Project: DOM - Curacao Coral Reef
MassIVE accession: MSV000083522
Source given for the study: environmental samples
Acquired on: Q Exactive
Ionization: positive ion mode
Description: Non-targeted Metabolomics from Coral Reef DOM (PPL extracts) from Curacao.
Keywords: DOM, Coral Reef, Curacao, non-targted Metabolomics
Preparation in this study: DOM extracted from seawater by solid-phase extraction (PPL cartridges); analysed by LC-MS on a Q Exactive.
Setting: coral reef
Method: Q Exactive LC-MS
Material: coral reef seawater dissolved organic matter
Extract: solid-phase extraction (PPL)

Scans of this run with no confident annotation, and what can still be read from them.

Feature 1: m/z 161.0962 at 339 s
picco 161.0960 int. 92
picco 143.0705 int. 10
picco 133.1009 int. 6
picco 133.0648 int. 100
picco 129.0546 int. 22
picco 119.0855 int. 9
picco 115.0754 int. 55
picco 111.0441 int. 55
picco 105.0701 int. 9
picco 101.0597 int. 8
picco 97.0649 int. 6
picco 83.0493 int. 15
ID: Ion formula C11H13O+; adduct and structure open.

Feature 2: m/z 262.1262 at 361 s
picco 262.1261 int. 100 C15H20NOS+ (precursor)
picco 244.0970 int. 1
picco 234.1317 int. 2 C14H20NS+ (CO lost)
picco 213.1123 int. 2
picco 213.0767 int. 2
picco 195.1015 int. 1
picco 185.1181 int. 2
picco 177.0908 int. 2
picco 167.1066 int. 2
picco 139.1116 int. 1 C9H15O+
picco 136.0216 int. 6 C7H6NS+
picco 135.1015 int. 8
picco 127.1117 int. 18 C8H15O+
picco 121.1010 int. 1 C9H13+
picco 111.0441 int. 5
picco 99.0805 int. 11 C6H11O+
picco 89.0599 int. 1
picco 81.0700 int. 2 C6H9+
ID: Tentative composition C15H20NOS+. Confidence 0.66.

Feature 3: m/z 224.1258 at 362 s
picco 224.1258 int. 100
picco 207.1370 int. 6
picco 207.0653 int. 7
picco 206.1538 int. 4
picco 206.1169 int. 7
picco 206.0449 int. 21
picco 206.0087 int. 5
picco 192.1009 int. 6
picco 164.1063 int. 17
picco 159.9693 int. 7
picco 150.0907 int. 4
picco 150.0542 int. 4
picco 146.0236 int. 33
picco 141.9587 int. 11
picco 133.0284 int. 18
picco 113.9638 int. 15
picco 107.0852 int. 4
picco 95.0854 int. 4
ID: Ion formula C10H19NNaO3+; adduct and structure open. This ion alone may not settle the call.

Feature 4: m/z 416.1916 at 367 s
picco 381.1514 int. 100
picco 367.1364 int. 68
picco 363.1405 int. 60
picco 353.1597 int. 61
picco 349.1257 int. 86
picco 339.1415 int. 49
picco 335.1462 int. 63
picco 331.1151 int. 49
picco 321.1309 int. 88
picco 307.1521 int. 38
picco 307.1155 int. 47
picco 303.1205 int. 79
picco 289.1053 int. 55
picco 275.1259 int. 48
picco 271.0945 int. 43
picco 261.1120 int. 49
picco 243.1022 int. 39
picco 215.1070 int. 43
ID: Ion formula C19H30NO9+; adduct and structure open. A better scan would help confirm this.

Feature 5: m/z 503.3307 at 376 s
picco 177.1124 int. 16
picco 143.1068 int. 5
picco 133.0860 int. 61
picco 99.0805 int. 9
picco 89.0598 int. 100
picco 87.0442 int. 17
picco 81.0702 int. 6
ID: Low-mass fragments fit 133.0860 C6H13O3+, 99.0805 C6H11O+, 89.0598 C4H9O2+, 87.0442 C4H7O2+, 81.0702 C6H9+.

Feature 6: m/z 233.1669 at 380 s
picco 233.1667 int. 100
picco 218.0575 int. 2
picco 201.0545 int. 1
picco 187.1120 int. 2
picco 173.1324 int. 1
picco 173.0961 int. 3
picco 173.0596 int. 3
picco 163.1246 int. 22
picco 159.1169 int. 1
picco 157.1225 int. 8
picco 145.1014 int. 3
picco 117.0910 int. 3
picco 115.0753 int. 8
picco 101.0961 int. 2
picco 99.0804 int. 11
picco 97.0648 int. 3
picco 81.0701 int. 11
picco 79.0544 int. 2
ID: Low-mass fragments fit 159.1169 C12H15+, 145.1014 C11H13+, 101.0961 C6H13O+, 99.0804 C6H11O+, 81.0701 C6H9+, 79.0544 C6H7+.

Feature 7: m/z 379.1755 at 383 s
picco 379.1752 int. 100 C20H27O7+ (precursor)
picco 361.1650 int. 41 C20H25O6+ (H2O lost)
picco 343.1538 int. 35 C20H23O5+ (2 H2O lost)
picco 333.1694 int. 27 C19H25O5+ (CH2O2 lost)
picco 329.1385 int. 23 C19H21O5+ (CH6O2 lost)
picco 319.1547 int. 25 C18H23O5+ (C2H4O2 lost)
picco 315.1647 int. 36
picco 315.1255 int. 28
picco 301.1440 int. 37 C18H21O4+ (C2H6O3 lost)
picco 287.1289 int. 23 C17H19O4+ (C3H8O3 lost)
picco 283.1341 int. 28
picco 283.1070 int. 59
picco 273.1487 int. 25 C17H21O3+
picco 259.1337 int. 25 C16H19O3+
picco 255.1382 int. 30 C17H19O2+
picco 255.1119 int. 42
picco 213.1267 int. 26 C15H17O+
picco 213.0914 int. 24 C14H13O2+
ID: Ion C20H27O7+, likely [M+H]+ of C20H26O7; structure open. Confidence 0.96.

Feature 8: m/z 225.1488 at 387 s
picco 225.1478 int. 28 C13H21O3+ (precursor)
picco 207.1379 int. 37 C13H19O2+ (H2O lost)
picco 193.0860 int. 48
picco 189.1274 int. 34 C13H17O+ (2 H2O lost)
picco 175.0754 int. 69
picco 165.0910 int. 100 C10H13O2+ (C3H8O lost)
picco 161.1325 int. 55 C12H17+ (CH2O2 + H2O lost)
picco 149.0960 int. 30 C10H13O+ (C3H8O2 lost)
picco 147.0804 int. 52 C10H11O+ (C3H10O2 lost)
picco 123.0805 int. 37 C8H11O+
picco 121.1011 int. 32 C9H13+
picco 119.0855 int. 60 C9H11+
picco 111.0441 int. 29 C6H7O2+
picco 109.0649 int. 44 C7H9O+
picco 107.0855 int. 27 C8H11+
picco 105.0699 int. 39 C8H9+
picco 95.0855 int. 44 C7H11+
picco 91.0543 int. 27 C7H7+
ID: Ion C13H21O3+, likely [M+H]+ of C13H20O3; structure open. Confidence 0.86.

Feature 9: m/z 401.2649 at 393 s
picco 401.2638 int. 56 C20H37N2O6+ (precursor)
picco 256.1544 int. 88 C13H22NO4+
picco 228.1595 int. 21 C12H22NO3+
picco 224.1281 int. 78 C12H18NO3+
picco 206.1175 int. 54 C12H16NO2+
picco 180.1382 int. 10 C11H18NO+
picco 178.1225 int. 16 C11H16NO+
picco 146.1176 int. 11 C7H16NO2+
picco 129.0909 int. 50 C7H13O2+
picco 114.0913 int. 100 C6H12NO+
picco 97.0647 int. 7 C6H9O+
picco 96.0808 int. 55 C6H10N+
ID: Tentatively COC(=O)CCCCCNC(=O)CCCCC(=O)NCCCCCC(=O)OC (C20H36N2O6, [M+H]+). Likely class: Fatty Acyls. Confidence 0.62.
Structure candidates for C20H36N2O6 [M+H]+, most likely first: COC(=O)CCCCCNC(=O)CCCCC(=O)NCCCCCC(=O)OC: 0.62 | other: 0.38

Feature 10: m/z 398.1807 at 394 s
picco 381.1969 int. 36
picco 381.1487 int. 39
picco 363.1810 int. 100
picco 363.1425 int. 61 C19H23O7+ (H2O + NH3 lost)
picco 349.1282 int. 39 C18H21O7+ (CH7NO lost)
picco 345.1700 int. 78
picco 335.1489 int. 29 C18H23O6+ (CH5NO2 lost)
picco 331.1175 int. 35 C18H19O6+ (CH9NO2 lost)
picco 321.1333 int. 28 C17H21O6+ (C2H7NO2 lost)
picco 317.1750 int. 73
picco 317.1382 int. 34 C18H21O5+ (CH7NO3 lost)
picco 303.1226 int. 46 C17H19O5+ (C2H9NO3 lost)
picco 299.1638 int. 27
picco 285.1484 int. 31 C18H21O3+
picco 285.1124 int. 30 C17H17O4+
picco 261.1122 int. 28 C15H17O4+
picco 257.1173 int. 29 C16H17O3+
picco 215.1072 int. 26 C14H15O2+
ID: Ion C19H28NO8+, likely [M+NH4]+ of C19H24O8; structure open. Confidence 0.95.

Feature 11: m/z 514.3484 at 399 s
picco 514.3491 int. 53 C26H48N3O7+ (precursor)
picco 369.2397 int. 17 C19H33N2O5+
picco 337.2128 int. 11 C18H29N2O4+
picco 259.2020 int. 21 C13H27N2O3+
picco 256.1545 int. 27 C13H22NO4+
picco 242.1753 int. 65 C13H24NO3+
picco 228.1593 int. 12 C12H22NO3+
picco 224.1278 int. 25 C12H18NO3+
picco 210.1488 int. 53 C12H20NO2+
picco 206.1176 int. 17 C12H16NO2+
picco 182.1546 int. 16 C11H20NO+
picco 133.0859 int. 10
picco 129.0908 int. 25 C7H13O2+
picco 114.0914 int. 70 C6H12NO+
picco 100.1121 int. 11 C6H14N+
picco 99.0441 int. 100 C5H7O2+
picco 96.0808 int. 19 C6H10N+
picco 89.0597 int. 17
ID: Tentatively COC(=O)CCCCCNC(=O)CCCCCNC(=O)CCCCCNC(=O)CCCCC(=O)OC or a related isomer (C26H47N3O7, [M+H]+). Likely class: Fatty Acyls. Confidence 0.51.
Structure candidates for C26H47N3O7 [M+H]+, most likely first: COC(=O)CCCCCNC(=O)CCCCCNC(=O)CCCCCNC(=O)CCCCC(=O)OC: 0.27 | other: 0.73

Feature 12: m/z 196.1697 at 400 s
picco 196.1696 int. 28 C12H22NO+ (precursor)
picco 179.1429 int. 26 C12H19O+ (NH3 lost)
picco 178.0865 int. 10
picco 164.0704 int. 100
picco 161.1325 int. 43 C12H17+ (H2O + NH3 lost)
picco 137.1325 int. 14 C10H17+ (C2H5NO lost)
picco 136.0848 int. 12
picco 136.0758 int. 9
picco 135.1167 int. 10 C10H15+ (C2H7NO lost)
picco 133.1013 int. 10 C10H13+ (C2H9NO lost)
picco 131.9739 int. 17
picco 119.0854 int. 20 C9H11+ (C3H11NO lost)
picco 113.9636 int. 40
picco 108.0808 int. 8 C7H10N+ (C5H12O lost)
picco 105.0699 int. 10 C8H9+ (C4H13NO lost)
picco 95.0855 int. 51 C7H11+
picco 93.0700 int. 12 C7H9+
picco 81.0701 int. 43 C6H9+
ID: Ion formula C12H22NO+; adduct and structure open. Confidence 1.00.

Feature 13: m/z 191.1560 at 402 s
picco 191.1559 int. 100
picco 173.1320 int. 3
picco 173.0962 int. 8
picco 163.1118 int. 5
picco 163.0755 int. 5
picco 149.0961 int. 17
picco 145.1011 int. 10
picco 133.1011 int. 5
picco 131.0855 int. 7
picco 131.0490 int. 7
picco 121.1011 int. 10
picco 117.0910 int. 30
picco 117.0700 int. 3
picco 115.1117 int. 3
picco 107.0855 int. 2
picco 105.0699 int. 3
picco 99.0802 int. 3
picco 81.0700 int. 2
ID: Low-mass fragments fit 145.1011 C11H13+, 133.1011 C10H13+, 131.0855 C10H11+, 121.1011 C9H13+, 117.0700 C9H9+, 107.0855 C8H11+, 105.0699 C8H9+, 81.0700 C6H9+.

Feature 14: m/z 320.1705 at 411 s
picco 288.1236 int. 6
picco 271.1178 int. 5 C13H19O6+ (CH7NO lost)
picco 260.0933 int. 4
picco 239.0912 int. 4 C12H15O5+ (C2H11NO2 lost)
picco 213.1123 int. 5 C11H17O4+
picco 211.0963 int. 5 C11H15O4+
picco 207.0652 int. 5 C11H11O4+
picco 203.0913 int. 22 C9H15O5+
picco 179.0701 int. 5
picco 169.0859 int. 7 C9H13O3+
picco 157.0496 int. 100 C7H9O4+
picco 133.0498 int. 7 C5H9O4+
picco 129.0181 int. 5 C5H5O4+
ID: Ion C14H26NO7+, likely [M+NH4]+ of C14H22O7; structure open. A better scan would help confirm this. Confidence 0.85.

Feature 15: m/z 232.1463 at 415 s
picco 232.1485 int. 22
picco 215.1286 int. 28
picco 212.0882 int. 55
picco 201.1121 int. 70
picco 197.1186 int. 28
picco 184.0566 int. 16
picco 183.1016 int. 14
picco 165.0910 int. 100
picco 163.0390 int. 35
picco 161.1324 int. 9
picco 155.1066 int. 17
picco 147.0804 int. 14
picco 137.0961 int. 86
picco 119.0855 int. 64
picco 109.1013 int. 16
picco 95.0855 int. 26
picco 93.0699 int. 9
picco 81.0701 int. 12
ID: Low-mass fragments fit 161.1324 C12H17+, 137.0961 C9H13O+, 119.0855 C9H11+, 109.1013 C8H13+, 95.0855 C7H11+, 93.0699 C7H9+, 81.0701 C6H9+.
